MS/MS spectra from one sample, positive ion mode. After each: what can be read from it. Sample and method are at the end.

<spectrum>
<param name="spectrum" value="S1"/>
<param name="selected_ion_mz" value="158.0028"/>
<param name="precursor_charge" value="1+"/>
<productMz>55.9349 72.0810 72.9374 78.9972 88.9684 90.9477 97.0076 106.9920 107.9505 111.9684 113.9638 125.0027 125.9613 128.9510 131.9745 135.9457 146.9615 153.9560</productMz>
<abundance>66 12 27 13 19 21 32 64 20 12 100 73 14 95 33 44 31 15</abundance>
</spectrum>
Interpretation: Reads as inorganic or metal-containing ion. Estimated probability 0.80. Retention 0.1 min.

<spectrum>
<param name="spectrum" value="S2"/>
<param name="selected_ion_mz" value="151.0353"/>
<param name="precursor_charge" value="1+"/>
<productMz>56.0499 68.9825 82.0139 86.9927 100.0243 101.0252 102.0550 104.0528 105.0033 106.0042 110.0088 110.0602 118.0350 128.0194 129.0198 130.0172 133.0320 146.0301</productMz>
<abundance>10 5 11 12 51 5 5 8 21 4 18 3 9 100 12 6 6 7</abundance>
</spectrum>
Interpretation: Likely magnesium adduct ion: MgC5H7N2O2+. Estimated probability 0.79. Retention 0.1 min.

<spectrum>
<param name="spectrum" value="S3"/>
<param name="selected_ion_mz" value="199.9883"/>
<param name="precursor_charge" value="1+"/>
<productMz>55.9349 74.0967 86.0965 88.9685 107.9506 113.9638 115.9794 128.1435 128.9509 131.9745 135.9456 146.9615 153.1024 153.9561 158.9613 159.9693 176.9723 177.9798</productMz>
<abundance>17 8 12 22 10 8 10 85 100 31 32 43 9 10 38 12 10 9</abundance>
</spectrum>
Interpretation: Reads as inorganic or metal-containing ion. Estimated probability 0.80. Retention 0.1 min.

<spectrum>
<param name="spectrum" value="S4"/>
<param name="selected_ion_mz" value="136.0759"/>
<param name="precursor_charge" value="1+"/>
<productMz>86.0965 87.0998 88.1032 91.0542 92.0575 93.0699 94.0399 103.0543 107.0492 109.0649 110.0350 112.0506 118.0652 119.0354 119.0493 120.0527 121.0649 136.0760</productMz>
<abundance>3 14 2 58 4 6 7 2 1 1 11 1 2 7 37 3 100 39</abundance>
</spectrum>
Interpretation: Composition C8H10NO+; not identified further. Retention 0.4 min.

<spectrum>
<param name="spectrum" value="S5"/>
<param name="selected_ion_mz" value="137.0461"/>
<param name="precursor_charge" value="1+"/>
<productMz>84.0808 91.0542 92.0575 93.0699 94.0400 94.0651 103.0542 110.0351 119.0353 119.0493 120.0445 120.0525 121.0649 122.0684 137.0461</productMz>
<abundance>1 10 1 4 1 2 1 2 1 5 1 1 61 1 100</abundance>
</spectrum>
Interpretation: Composition C5H5N4O+; not identified further. Retention 0.4 min.

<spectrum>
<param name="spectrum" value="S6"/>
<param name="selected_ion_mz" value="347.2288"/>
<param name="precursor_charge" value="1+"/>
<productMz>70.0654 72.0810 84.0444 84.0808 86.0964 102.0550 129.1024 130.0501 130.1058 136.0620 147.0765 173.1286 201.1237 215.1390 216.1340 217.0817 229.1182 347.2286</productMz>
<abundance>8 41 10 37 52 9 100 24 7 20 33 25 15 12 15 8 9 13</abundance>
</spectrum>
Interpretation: [M+H]+ of C15H30N4O5; a weak lead is Lys-Ile-Ser, CCC(C)C(NC(=O)C(N)CCCCN)C(=O)NC(CO)C(=O)O or something close to it. Estimated probability 0.51. Retention 0.4 min.
Annotated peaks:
  70.0654 C4H8N+
  72.0810 C4H10N+
  84.0444 C4H6NO+
  84.0808 C5H10N+
  86.0964 C5H12N+
  102.0550 C4H8NO2+
  129.1024 C6H13N2O+
  130.0501 C5H8NO3+
  147.0765 C5H11N2O3+
  173.1286 C8H17N2O2+ loss of C7H14N2O3
  201.1237 C9H17N2O3+ loss of C6H14N2O2
  215.1390 C10H19N2O3+ loss of C5H12N2O2
  216.1340 C9H18N3O3+ loss of C6H13NO2
  217.0817 C8H13N2O5+ loss of C7H18N2
  229.1182 C10H17N2O4+ loss of C5H14N2O
  347.2286 C15H31N4O5+ precursor

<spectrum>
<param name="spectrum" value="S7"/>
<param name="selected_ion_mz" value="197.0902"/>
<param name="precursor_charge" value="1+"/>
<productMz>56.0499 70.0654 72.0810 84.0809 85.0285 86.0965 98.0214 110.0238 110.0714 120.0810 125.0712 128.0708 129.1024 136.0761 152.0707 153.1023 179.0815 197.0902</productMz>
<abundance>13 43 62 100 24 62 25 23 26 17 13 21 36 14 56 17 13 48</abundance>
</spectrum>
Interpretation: Ion formula probably C7H14N2NaO3+. The call may need more than this one scan. Estimated probability 0.59. Retention 0.3 min.
Annotated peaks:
  56.0499 C3H6N+ loss of C4H8NNaO3
  70.0654 C4H8N+ loss of C3H6NNaO3
  72.0810 C4H10N+ loss of C3H4NNaO3
  84.0809 C5H10N+ loss of C2H4NNaO3
  85.0285 C4H5O2+ loss of C3H9N2NaO
  86.0965 C5H12N+ loss of C2H2NNaO3
  98.0214 C2H5NNaO2+ loss of C5H9NO
  110.0238 C5H4NO2+ loss of C2H10NNaO
  125.0712 C6H9N2O+ loss of CH5NaO2
  128.0708 C6H10NO2+ loss of CH4NNaO
  129.1024 C6H13N2O+ loss of CHNaO2
  197.0902 C7H14N2NaO3+ precursor
Structure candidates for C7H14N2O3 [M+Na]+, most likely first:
  N-epsilon-Formyl-L-lysine, NC(CCCCNC=O)C(=O)O, p=13%
  something else, p=87%

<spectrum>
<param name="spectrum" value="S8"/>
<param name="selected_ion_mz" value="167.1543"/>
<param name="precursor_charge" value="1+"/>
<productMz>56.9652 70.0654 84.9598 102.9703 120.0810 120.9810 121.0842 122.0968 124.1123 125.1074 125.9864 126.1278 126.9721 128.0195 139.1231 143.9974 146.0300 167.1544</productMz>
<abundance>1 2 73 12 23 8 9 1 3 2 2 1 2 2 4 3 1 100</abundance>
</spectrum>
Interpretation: Ion formula probably C10H19N2+. Possibly formed in the source. Much of the strong signal is not assigned to this ion. Retention 0.1 min.

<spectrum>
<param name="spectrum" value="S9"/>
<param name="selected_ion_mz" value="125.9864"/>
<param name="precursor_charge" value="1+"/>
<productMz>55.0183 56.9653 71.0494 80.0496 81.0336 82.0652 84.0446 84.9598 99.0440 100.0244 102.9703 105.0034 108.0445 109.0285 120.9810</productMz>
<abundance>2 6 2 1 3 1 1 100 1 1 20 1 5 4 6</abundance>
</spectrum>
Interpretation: Likely calcium adduct ion: CaC3H4NO2+. Estimated probability 0.65. Retention 0.1 min.

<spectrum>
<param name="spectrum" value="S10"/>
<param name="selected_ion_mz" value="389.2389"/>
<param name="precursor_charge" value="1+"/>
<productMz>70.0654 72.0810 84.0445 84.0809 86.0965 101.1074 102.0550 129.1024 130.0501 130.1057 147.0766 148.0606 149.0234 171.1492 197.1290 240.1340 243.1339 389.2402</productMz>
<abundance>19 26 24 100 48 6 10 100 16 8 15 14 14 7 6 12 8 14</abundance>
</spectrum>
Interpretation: C17H33N4O6+; most likely C17H32N4O6 as [M+H]+. No structure assigned. Estimated probability 0.98. Retention 0.4 min.
Annotated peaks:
  70.0654 C4H8N+
  72.0810 C4H10N+
  84.0445 C4H6NO+
  84.0809 C5H10N+
  86.0965 C5H12N+
  101.1074 C5H13N2+
  102.0550 C4H8NO2+
  129.1024 C6H13N2O+
  130.0501 C5H8NO3+
  147.0766 C5H11N2O3+
  148.0606 C5H10NO4+
  149.0234 C8H5O3+
  171.1492 C9H19N2O+
  197.1290 C10H17N2O2+ loss of C7H16N2O4
  240.1340 C11H18N3O3+ loss of C6H15NO3
  243.1339 C11H19N2O4+ loss of C6H14N2O2
  389.2402 C17H33N4O6+ precursor
Structure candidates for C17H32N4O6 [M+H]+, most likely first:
  Lys-Glu-Ile, CCC(C)C(NC(=O)C(CCC(=O)O)NC(=O)C(N)CCCCN)C(=O)O, p=8%
  Lys-Glu-Leu, CC(C)CC(NC(=O)C(CCC(=O)O)NC(=O)C(N)CCCCN)C(=O)O, p=8%
  something else, p=84%

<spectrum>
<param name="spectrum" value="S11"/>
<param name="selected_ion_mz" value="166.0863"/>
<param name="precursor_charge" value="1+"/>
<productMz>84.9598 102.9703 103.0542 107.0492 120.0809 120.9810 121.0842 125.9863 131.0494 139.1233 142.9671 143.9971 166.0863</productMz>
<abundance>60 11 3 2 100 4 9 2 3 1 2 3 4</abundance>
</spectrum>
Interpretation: Tentatively Phenylalanine, NC(Cc1ccccc1)C(=O)O (C9H11NO2, [M+H]+). Estimated probability 0.50. Retention 0.1 min.
Annotated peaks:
  120.0809 C8H10N+ loss of CH2O2
  166.0863 C9H12NO2+ precursor
Structure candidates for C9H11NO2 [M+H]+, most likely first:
  Phenylalanine, NC(Cc1ccccc1)C(=O)O, p=50%
  something else, p=50%

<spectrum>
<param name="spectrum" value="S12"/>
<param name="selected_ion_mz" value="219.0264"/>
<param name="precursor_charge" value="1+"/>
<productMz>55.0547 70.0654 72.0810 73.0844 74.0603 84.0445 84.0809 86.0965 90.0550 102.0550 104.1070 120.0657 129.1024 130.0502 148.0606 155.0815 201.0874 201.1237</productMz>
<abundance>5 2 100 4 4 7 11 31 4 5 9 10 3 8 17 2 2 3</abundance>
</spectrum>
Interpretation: Small ions: 130.0502 C5H8NO3+, 84.0445 C4H6NO+. Retention 0.2 min.

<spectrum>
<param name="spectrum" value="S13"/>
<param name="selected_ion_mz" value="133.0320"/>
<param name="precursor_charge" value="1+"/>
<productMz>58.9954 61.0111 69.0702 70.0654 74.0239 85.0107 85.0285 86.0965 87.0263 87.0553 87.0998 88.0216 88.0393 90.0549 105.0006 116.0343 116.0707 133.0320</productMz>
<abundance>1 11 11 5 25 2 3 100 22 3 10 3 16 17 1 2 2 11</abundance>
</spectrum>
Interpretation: Neutral losses: CH2O2 to 87.0263. Small ions: 69.0702 C5H9+. Retention 0.3 min.

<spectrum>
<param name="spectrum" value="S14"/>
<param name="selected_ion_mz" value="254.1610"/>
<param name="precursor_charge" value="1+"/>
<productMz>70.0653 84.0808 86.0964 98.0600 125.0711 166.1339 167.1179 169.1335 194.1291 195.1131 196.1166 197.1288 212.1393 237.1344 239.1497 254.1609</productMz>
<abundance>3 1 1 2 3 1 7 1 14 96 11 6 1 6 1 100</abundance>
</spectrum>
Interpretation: [M+H]+ of C11H19N5O2; a weak lead is Verpacamide A, NC(N)=NCCCC1NC(=O)C2CCCN2C1=O or something close to it. Class: Carboxylic acids and derivatives. Estimated probability 0.60. Retention 0.4 min.
Annotated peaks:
  167.1179 C9H15N2O+ loss of C2H5N3O
  194.1291 C10H16N3O+ loss of CH4N2O
  195.1131 C10H15N2O2+ loss of CH5N3
  197.1288 C10H17N2O2+ loss of CH3N3
  237.1344 C11H17N4O2+ loss of NH3
  254.1609 C11H20N5O2+ precursor
Structure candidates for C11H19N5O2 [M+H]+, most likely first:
  Verpacamide A, NC(N)=NCCCC1NC(=O)C2CCCN2C1=O, p=60%
  something else, p=40%

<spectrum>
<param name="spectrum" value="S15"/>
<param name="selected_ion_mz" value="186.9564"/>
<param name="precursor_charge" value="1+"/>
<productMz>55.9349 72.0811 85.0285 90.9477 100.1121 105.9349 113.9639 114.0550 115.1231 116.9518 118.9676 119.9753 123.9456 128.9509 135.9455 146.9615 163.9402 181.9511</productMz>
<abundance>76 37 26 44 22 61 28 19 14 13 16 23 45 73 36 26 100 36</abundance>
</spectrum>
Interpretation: Reads as inorganic or metal-containing ion. Estimated probability 0.80. Retention 0.1 min.

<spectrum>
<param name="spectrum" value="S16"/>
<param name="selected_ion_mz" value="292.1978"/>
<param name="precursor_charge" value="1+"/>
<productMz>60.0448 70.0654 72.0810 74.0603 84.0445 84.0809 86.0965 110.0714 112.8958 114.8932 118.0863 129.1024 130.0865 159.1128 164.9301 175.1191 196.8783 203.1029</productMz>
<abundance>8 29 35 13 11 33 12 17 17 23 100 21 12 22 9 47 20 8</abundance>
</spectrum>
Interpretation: Ion formula probably C11H26N5O4+. Another ion of the same compound would help confirm this. Estimated probability 0.88. Retention 0.2 min.
Annotated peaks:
  60.0448 C2H6NO+
  70.0654 C4H8N+
  72.0810 C4H10N+
  74.0603 C3H8NO+
  84.0445 C4H6NO+
  84.0809 C5H10N+
  86.0965 C5H12N+
  110.0714 C5H8N3+ loss of C6H18N2O4
  118.0863 C5H12NO2+ loss of C6H14N4O2
  129.1024 C6H13N2O+ loss of C5H13N3O3
  130.0865 C6H12NO2+ loss of C5H14N4O2
  159.1128 C7H15N2O2+ loss of C4H11N3O2
  175.1191 C6H15N4O2+ loss of C5H11NO2
  203.1029 C8H15N2O4+ loss of C3H11N3

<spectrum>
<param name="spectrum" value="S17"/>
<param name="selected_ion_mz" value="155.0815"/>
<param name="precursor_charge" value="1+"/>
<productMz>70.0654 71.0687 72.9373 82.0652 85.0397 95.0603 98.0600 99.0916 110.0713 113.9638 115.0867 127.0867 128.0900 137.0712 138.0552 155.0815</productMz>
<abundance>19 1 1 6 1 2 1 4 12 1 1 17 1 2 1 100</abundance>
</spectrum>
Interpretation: Likely Cyclo-prolylglycine, O=C1NCC(=O)N2CCCC12 or a close isomer (C7H10N2O2, [M+H]+). Class: Carboxylic acids and derivatives. Estimated probability 0.86. Retention 0.4 min.
Annotated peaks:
  70.0654 C4H8N+ loss of C3H3NO2
  82.0652 C5H8N+ loss of C2H3NO2
  95.0603 C5H7N2+ loss of C2H4O2
  98.0600 C5H8NO+ loss of C2H3NO
  99.0916 C5H11N2+ loss of C2O2
  127.0867 C6H11N2O+ loss of CO
  137.0712 C7H9N2O+ loss of H2O
  155.0815 C7H11N2O2+ precursor
Structure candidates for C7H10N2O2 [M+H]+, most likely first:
  Cyclo-prolylglycine, O=C1NCC(=O)N2CCCC12, p=86%
  something else, p=14%

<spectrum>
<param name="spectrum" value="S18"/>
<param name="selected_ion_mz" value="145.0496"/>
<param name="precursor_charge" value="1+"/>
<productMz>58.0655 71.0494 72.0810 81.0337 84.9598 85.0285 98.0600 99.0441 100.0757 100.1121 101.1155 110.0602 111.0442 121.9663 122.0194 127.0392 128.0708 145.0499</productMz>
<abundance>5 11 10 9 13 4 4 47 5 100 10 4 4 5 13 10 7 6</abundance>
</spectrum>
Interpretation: Composition C6H9O4+; not identified further. Much of the strong signal is not assigned to this ion. Retention 0.1 min.

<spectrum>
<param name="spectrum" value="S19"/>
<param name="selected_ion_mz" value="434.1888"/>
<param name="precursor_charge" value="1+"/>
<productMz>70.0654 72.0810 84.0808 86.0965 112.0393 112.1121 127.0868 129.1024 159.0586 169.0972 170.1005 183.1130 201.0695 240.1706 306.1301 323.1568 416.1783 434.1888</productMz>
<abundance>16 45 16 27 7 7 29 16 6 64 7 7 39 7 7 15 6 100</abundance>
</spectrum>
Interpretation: C17H32N5O4S2+; most likely C17H31N5O4S2 as [M+H]+. No structure assigned. Estimated probability 0.85. Retention 0.4 min.
Annotated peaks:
  70.0654 C4H8N+
  72.0810 C4H10N+
  84.0808 C5H10N+
  86.0965 C5H12N+
  112.0393 C5H6NO2+
  112.1121 C7H14N+
  127.0868 C6H11N2O+
  129.1024 C6H13N2O+
  159.0586 C6H11N2OS+
  169.0972 C8H13N2O2+
  183.1130 C9H15N2O2+
  240.1706 C12H22N3O2+ loss of C5H10N2O2S2
  306.1301 C12H24N3O2S2+ loss of C5H8N2O2
  323.1568 C12H27N4O2S2+ loss of C5H5NO2
  416.1783 C17H30N5O3S2+ loss of H2O
  434.1888 C17H32N5O4S2+ precursor

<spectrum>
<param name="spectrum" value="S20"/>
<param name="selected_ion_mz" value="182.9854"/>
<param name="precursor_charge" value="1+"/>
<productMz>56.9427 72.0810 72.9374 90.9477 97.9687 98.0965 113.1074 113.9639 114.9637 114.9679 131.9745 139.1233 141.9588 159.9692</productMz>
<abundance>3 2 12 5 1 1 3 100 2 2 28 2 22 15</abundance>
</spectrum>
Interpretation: Reads as inorganic or metal-containing ion. Estimated probability 0.80. Retention 0.1 min.

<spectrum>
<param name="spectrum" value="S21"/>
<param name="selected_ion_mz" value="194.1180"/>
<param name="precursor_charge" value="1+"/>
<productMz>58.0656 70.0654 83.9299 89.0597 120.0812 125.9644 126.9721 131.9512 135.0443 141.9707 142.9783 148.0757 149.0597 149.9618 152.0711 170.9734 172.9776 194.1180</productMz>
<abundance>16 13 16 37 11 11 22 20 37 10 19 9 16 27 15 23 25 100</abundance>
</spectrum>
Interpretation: Ion formula probably C11H16NO2+. A better scan would help confirm this. Retention 0.2 min.

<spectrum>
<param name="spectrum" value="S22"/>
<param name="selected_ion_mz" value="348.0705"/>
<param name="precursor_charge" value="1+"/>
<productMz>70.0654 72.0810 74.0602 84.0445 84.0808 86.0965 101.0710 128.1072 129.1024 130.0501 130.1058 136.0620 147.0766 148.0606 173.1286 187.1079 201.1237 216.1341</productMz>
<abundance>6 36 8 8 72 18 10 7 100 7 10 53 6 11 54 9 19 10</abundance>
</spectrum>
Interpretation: [M+H]+ of C10H14N5O7P; a weak lead is 3'-AMP, Nc1ncnc2c1ncn2C1OC(CO)C(OP(=O)(O)O)C1O or something close to it. Estimated probability 0.69. Retention 0.3 min.
Annotated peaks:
  70.0654 C4H8N+
  72.0810 C4H10N+
  74.0602 C3H8NO+
  84.0445 C4H6NO+
  84.0808 C5H10N+
  86.0965 C5H12N+
  101.0710 C4H9N2O+
  128.1072 C7H14NO+
  129.1024 C6H13N2O+
  130.0501 C5H8NO3+
  136.0620 C5H6N5+
  147.0766 C5H11N2O3+
  148.0606 C5H10NO4+
  187.1079 C8H15N2O3+ loss of C2N3O4P
Structure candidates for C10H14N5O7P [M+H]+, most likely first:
  2'-Adenylic acid, Nc1ncnc2c1ncn2C1OC(CO)C(O)C1OP(=O)(O)O, p=30%
  3'-AMP, Nc1ncnc2c1ncn2C1OC(CO)C(OP(=O)(O)O)C1O, p=10%
  Nc1ncnc2c1ncn2C1OC(CO)C(O)(P(=O)(O)O)C1O, p=6%
  Nc1ncnc2c1ncn2C1OC(CO)C2OP(O)(O)(O)OC21, p=5%
  Nc1ncnc2c1ncn2C1(P(=O)(O)O)OC(CO)C(O)C1O, p=4%
  something else, p=45%

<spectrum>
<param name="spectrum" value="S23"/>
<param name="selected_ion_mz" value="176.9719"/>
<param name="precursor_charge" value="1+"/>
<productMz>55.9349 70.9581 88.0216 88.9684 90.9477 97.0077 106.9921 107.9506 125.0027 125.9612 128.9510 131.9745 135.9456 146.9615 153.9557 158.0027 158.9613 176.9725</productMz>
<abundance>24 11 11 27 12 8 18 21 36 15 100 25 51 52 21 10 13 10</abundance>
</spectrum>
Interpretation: Reads as inorganic or metal-containing ion. Estimated probability 0.80. Retention 0.1 min.

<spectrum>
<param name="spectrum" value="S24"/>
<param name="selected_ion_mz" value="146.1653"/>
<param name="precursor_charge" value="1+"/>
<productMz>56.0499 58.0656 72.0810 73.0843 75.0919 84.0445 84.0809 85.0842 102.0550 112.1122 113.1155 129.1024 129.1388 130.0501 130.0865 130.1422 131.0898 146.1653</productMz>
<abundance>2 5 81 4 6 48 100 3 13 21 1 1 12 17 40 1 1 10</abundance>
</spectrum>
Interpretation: Composition C7H20N3+; not identified further. Much of the strong signal is not assigned to this ion. Retention 0.2 min.

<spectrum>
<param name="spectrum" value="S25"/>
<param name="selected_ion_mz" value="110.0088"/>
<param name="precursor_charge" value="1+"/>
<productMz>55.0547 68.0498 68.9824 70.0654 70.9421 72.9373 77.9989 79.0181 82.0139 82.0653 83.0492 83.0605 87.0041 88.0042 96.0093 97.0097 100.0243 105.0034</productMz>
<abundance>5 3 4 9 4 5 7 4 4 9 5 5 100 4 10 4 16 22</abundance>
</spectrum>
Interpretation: Likely magnesium adduct ion: MgC3H4NO2+. Estimated probability 0.94. Retention 0.1 min.

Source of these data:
The study covers: Bacteroides vulgatus ATCC 8482, Bacteroides uniformis, Bacteroides salanitronis DSM 18170, Bacteroides massiliensis
Mass spectrometer: Q Exactive
Preparation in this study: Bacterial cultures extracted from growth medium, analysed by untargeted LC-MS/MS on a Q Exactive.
Sample: time: 72 h; strain: G000209385 | Lachnospiraceae bacterium 2_1_58; material: bacterial culture; treatment: bile acids added
Study: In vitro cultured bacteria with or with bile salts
